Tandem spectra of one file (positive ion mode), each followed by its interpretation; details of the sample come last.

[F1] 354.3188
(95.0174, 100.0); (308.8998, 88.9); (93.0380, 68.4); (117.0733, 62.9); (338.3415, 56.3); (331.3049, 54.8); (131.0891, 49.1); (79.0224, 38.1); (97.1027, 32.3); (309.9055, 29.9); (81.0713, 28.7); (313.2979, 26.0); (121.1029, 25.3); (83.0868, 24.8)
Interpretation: Formula: undetermined. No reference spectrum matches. RT 7.7 min.

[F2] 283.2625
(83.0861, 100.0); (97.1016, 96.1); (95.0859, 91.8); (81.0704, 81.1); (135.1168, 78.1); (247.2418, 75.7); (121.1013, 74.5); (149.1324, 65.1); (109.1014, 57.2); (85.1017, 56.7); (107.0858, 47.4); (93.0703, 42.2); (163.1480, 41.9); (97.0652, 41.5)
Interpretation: Likely formula C18H34O2 ([M+H]+, ion C18H35O2+). Estimated probability 0.87. RT 7.8 min.
Assigned peaks: 81.0704 C6H9+; 83.0861 C6H11+; 85.1017 C6H13+ (C12H22O2 lost); 93.0703 C7H9+ (C11H26O2 lost); 95.0859 C7H11+ (C11H24O2 lost); 97.0652 C6H9O+ (C12H26O lost); 97.1016 C7H13+ (C11H22O2 lost); 107.0858 C8H11+ (C10H24O2 lost); 109.1014 C8H13+ (C10H22O2 lost); 121.1013 C9H13+ (C9H22O2 lost); 135.1168 C10H15+ (C8H20O2 lost); 149.1324 C11H17+ (C7H18O2 lost)

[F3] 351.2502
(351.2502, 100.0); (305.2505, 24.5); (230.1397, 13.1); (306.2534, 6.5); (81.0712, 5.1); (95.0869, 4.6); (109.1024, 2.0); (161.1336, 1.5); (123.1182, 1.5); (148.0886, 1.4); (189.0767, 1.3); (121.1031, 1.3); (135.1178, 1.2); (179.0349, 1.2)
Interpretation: Ion formula probably C19H36NaO4+. A better scan would help confirm this. RT 7.8 min.

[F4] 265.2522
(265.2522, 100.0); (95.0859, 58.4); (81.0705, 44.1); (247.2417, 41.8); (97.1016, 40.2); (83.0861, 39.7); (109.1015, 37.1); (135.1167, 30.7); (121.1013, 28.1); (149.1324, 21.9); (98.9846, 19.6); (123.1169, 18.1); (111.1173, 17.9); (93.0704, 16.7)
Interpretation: Composition C18H33O+; not identified further. Estimated probability 1.00. RT 7.8 min.
Assigned peaks: 81.0705 C6H9+ (C12H24O lost); 83.0861 C6H11+ (C12H22O lost); 93.0704 C7H9+ (C11H24O lost); 95.0859 C7H11+ (C11H22O lost); 97.1016 C7H13+ (C11H20O lost); 109.1015 C8H13+ (C10H20O lost); 111.1173 C8H15+ (C10H18O lost); 121.1013 C9H13+ (C9H20O lost); 123.1169 C9H15+ (C9H18O lost); 135.1167 C10H15+ (C8H18O lost); 149.1324 C11H17+ (C7H16O lost); 265.2522 C18H33O+ precursor

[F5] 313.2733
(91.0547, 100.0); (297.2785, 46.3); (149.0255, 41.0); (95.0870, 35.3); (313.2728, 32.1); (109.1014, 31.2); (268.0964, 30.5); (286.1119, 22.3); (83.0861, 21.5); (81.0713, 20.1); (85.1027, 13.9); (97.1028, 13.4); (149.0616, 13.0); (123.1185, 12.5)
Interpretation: Ion formula probably C19H37O3+. A better scan would help confirm this. RT 7.8 min.

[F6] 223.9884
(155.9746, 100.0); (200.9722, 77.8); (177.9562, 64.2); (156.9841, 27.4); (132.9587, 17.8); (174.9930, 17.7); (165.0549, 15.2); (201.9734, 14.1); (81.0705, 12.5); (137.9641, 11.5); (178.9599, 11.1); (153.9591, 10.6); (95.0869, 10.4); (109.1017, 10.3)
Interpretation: Likely inorganic or metal-containing ion. Estimated probability 0.80. RT 7.8 min.

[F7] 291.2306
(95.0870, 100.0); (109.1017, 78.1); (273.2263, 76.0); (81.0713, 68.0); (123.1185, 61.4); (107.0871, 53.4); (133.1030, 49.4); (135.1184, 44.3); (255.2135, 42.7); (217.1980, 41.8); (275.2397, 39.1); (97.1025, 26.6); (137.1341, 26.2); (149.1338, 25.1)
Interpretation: By mass alone: 109.1017 C8H13+. Formula: undetermined. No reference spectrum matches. RT 7.8 min.

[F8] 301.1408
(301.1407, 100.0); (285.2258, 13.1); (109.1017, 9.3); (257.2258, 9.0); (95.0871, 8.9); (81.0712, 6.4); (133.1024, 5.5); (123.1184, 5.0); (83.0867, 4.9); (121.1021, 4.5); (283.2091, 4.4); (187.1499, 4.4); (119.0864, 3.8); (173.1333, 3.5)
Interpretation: Composition C16H22NaO4+; not identified further. Another ion of the same compound would help confirm this. RT 7.8 min.

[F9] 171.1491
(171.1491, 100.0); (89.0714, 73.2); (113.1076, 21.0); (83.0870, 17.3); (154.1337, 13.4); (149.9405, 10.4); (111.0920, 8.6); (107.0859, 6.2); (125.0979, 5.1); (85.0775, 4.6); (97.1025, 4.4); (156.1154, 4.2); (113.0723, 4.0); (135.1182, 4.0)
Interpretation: Likely formula C9H18N2O ([M+H]+, ion C9H19N2O+). Estimated probability 0.85. RT 7.8 min.
Assigned peaks: 89.0714 C3H9N2O+ (C6H10 lost); 97.1025 C7H13+ (C2H6N2O lost); 107.0859 C8H11+ (CH8N2O lost); 111.0920 C6H11N2+ (C3H8O lost); 113.0723 C5H9N2O+ (C4H10 lost); 113.1076 C6H13N2+ (C3H6O lost); 171.1491 C9H19N2O+ precursor

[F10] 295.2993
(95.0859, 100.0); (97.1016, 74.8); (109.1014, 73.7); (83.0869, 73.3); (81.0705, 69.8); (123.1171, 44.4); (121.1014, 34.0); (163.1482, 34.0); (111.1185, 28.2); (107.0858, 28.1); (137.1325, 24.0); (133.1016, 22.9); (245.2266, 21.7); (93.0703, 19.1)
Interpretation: Likely formula C20H38O ([M+H]+, ion C20H39O+). Estimated probability 0.71. RT 7.8 min.
Assigned peaks: 81.0705 C6H9+; 93.0703 C7H9+; 95.0859 C7H11+; 97.1016 C7H13+ (C13H26O lost); 107.0858 C8H11+ (C12H28O lost); 109.1014 C8H13+ (C12H26O lost); 121.1014 C9H13+ (C11H26O lost); 123.1171 C9H15+ (C11H24O lost); 137.1325 C10H17+ (C10H22O lost)

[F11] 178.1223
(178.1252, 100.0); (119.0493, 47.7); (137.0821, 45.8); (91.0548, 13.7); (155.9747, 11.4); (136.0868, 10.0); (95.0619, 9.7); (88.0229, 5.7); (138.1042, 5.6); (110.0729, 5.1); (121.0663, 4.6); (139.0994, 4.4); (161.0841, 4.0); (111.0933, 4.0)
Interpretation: Precursor loses C3H9N to 119.0493. By mass alone: 136.0868 C7H10N3+, 91.0548 C7H7+. Formula: undetermined. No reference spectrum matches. RT 7.8 min.

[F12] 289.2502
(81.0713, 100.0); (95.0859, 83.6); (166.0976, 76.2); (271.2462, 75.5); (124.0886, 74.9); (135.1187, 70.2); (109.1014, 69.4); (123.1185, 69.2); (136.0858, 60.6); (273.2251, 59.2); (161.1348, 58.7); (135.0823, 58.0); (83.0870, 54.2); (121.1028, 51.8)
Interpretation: By mass alone: 109.1014 C8H13+, 95.0859 C7H11+. Formula: undetermined. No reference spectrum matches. RT 7.8 min.

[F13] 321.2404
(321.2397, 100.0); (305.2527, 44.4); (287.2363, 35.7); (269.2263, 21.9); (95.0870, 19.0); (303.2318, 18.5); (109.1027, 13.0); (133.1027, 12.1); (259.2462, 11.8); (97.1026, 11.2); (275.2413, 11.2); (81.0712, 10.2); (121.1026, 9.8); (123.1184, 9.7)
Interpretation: Ion formula probably C18H34NaO3+. A better scan would help confirm this. RT 7.8 min.

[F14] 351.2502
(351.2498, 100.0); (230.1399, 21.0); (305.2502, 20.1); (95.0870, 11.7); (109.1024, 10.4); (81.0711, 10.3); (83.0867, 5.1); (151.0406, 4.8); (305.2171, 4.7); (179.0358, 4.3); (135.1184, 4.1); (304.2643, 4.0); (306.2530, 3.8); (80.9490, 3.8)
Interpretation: Composition C19H36NaO4+; not identified further. Another ion of the same compound would help confirm this. RT 7.9 min.

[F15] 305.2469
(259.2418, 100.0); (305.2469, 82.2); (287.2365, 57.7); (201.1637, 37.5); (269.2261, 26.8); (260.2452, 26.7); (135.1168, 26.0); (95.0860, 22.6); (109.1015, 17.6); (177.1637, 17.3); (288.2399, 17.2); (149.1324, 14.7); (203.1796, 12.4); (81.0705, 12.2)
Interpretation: Likely formula C20H32O2 ([M+H]+, ion C20H33O2+). RT 7.9 min.

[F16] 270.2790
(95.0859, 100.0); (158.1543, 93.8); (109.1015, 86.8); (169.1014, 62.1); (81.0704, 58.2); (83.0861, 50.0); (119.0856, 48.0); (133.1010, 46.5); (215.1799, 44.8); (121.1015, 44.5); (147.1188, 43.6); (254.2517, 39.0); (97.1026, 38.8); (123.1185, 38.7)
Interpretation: By mass alone: 158.1543 C9H20NO+, 83.0861 C6H11+. Ranked ion formulas (unconfirmed): C17H36NO+ (46% of fragment height). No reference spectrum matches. RT 7.9 min.

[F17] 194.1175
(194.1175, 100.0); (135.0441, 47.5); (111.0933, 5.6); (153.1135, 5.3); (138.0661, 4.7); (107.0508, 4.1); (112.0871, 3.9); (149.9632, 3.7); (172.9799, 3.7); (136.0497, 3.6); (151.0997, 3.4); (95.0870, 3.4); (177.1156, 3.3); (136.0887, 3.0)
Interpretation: Composition C11H16NO2+; not identified further. A better scan would help confirm this. Estimated probability 0.95. RT 7.9 min.
Assigned peaks: 135.0441 C8H7O2+ (C3H9N lost); 194.1175 C11H16NO2+ precursor

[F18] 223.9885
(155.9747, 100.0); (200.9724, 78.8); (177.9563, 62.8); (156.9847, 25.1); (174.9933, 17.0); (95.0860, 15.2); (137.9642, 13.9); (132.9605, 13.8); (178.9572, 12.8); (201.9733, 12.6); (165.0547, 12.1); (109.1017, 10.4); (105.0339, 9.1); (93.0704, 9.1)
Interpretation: Likely inorganic or metal-containing ion. Estimated probability 0.80. RT 7.9 min.

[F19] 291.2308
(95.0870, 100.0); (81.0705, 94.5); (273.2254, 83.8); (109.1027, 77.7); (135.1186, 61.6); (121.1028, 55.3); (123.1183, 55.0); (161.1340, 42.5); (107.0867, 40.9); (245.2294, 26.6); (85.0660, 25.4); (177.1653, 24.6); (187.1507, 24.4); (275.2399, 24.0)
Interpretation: By mass alone: 81.0705 C6H9+. Formula: undetermined. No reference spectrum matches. RT 7.9 min.

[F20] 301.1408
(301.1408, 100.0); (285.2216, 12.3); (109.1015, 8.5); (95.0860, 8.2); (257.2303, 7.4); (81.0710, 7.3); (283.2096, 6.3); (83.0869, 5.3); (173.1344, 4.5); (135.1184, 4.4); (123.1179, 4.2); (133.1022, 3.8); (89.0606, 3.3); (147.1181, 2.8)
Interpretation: Composition C16H22NaO4+; not identified further. Another ion of the same compound would help confirm this. RT 7.9 min.

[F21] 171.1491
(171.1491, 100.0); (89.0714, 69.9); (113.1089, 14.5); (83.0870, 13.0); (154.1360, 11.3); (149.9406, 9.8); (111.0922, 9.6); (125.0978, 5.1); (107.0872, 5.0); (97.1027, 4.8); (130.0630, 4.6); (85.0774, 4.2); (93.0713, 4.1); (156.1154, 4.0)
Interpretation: Likely formula C9H18N2O ([M+H]+, ion C9H19N2O+). Estimated probability 0.82. RT 7.9 min.
Assigned peaks: 89.0714 C3H9N2O+ (C6H10 lost); 111.0922 C6H11N2+ (C3H8O lost); 171.1491 C9H19N2O+ precursor

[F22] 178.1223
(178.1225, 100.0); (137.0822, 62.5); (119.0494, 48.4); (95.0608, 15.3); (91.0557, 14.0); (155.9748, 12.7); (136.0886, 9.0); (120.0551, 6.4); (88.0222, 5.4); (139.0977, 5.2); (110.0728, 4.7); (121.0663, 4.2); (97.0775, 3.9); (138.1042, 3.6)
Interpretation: Ion formula probably C11H16NO+. This spectrum alone may not be enough to confirm it. RT 7.9 min.

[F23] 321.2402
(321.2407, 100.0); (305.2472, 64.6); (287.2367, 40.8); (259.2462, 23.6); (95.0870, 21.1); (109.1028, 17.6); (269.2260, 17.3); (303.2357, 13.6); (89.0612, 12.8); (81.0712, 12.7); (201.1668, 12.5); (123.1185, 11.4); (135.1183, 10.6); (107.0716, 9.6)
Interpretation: Composition C18H34NaO3+; not identified further. Another ion of the same compound would help confirm this. RT 7.9 min.

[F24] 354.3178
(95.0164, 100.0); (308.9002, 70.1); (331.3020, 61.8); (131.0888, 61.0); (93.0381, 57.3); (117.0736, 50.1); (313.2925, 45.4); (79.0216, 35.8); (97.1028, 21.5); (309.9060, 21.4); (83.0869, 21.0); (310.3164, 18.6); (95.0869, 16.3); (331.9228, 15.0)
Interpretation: Formula: undetermined. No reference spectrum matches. RT 8.0 min.

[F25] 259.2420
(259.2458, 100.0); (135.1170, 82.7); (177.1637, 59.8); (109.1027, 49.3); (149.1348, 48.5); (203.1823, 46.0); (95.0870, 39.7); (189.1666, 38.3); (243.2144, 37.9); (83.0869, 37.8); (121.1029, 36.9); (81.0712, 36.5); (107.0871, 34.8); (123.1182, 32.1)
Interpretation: Composition C19H31+; not identified further. A better scan would help confirm this. RT 8.0 min.

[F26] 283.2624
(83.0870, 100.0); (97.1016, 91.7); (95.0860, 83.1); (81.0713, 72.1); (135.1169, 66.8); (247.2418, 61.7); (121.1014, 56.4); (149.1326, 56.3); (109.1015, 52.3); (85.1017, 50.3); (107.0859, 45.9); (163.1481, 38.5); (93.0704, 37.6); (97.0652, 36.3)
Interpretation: Composition C18H35O2+; not identified further. Estimated probability 1.00. RT 8.0 min.
Assigned peaks: 85.1017 C6H13+ (C12H22O2 lost); 93.0704 C7H9+ (C11H26O2 lost); 95.0860 C7H11+ (C11H24O2 lost); 97.0652 C6H9O+ (C12H26O lost); 97.1016 C7H13+ (C11H22O2 lost); 107.0859 C8H11+ (C10H24O2 lost); 109.1015 C8H13+ (C10H22O2 lost); 121.1014 C9H13+ (C9H22O2 lost); 135.1169 C10H15+ (C8H20O2 lost); 149.1326 C11H17+ (C7H18O2 lost)

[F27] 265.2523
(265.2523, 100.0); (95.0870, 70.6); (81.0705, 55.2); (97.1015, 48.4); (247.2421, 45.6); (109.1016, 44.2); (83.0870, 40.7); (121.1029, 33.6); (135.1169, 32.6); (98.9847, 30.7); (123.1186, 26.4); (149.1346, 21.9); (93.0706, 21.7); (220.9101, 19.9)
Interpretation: Composition C18H33O+; not identified further. A better scan would help confirm this. RT 8.0 min.

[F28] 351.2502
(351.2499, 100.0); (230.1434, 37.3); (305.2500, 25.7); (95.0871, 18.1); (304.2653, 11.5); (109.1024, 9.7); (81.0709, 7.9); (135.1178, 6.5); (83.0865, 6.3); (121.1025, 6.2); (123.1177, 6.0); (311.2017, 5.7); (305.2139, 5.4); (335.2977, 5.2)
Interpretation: Composition C19H36NaO4+; not identified further. Another ion of the same compound would help confirm this. RT 8.0 min.

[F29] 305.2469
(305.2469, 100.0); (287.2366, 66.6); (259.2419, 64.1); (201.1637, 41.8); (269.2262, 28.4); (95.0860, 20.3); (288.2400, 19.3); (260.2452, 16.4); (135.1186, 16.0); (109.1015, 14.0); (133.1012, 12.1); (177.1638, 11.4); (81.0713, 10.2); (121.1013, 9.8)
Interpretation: Likely formula C20H32O2 ([M+H]+, ion C20H33O2+). RT 8.0 min.

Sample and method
Acquired on: Q Exactive
Preparation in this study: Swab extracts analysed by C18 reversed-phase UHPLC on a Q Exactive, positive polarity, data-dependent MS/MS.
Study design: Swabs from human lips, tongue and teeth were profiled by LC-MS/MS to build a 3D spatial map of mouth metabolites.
Run type: standard
Method: C18 RP-UHPLC, Q Exactive, positive mode
Project: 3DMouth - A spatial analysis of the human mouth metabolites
